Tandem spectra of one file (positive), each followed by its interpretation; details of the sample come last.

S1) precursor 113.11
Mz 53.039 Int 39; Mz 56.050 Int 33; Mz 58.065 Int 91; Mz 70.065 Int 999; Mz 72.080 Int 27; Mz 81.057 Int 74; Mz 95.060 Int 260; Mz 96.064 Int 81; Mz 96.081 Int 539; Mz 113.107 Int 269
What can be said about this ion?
Unknown. Eluted at 447 s.

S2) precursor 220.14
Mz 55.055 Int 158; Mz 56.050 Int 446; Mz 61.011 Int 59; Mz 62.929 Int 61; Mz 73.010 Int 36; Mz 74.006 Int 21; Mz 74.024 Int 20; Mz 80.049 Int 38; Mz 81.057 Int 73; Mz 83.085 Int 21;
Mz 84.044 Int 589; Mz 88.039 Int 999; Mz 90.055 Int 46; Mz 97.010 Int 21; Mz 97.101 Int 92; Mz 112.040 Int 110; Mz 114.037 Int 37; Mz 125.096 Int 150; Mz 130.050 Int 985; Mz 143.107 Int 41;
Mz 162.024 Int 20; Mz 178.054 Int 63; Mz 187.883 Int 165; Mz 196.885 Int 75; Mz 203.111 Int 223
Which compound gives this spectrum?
Low-mass fragments fit 97.101 C7H13+. Eluted at 447 s.

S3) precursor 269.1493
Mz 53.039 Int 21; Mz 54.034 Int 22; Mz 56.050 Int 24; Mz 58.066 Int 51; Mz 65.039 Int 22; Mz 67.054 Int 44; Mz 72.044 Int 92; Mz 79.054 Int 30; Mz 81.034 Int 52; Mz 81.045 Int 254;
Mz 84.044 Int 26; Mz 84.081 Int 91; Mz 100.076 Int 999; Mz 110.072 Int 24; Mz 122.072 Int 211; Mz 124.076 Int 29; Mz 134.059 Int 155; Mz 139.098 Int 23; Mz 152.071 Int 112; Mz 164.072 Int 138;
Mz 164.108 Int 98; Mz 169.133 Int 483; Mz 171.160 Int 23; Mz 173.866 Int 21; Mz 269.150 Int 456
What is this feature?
Low-mass fragments fit 164.108 C10H14NO+, 122.072 C6H8N3+, 100.076 C5H10NO+, 84.081 C5H10N+, 81.045 C4H5N2+, 81.034 C5H5O+, 72.044 C3H6NO+, 58.066 C3H8N+. Eluted at 448 s.

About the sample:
Species: Homo sapiens
Acquired on: Q Exactive
Preparation in this study: Urine (5 uL) extracted in chloroform/methanol/water (1:3:1) at 4 C, centrifuged; pHILIC (ZIC-pHILIC) LC, Q Exactive Orbitrap, positive mode Top5/Top10 MS/MS.
This injection: method: pHILIC, Q Exactive, positive mode MS/MS; extract: chloroform/methanol/water (1:3:1); material: urine; clinical group: resistant hypertension patients; smoking: ExSmoker
Dataset: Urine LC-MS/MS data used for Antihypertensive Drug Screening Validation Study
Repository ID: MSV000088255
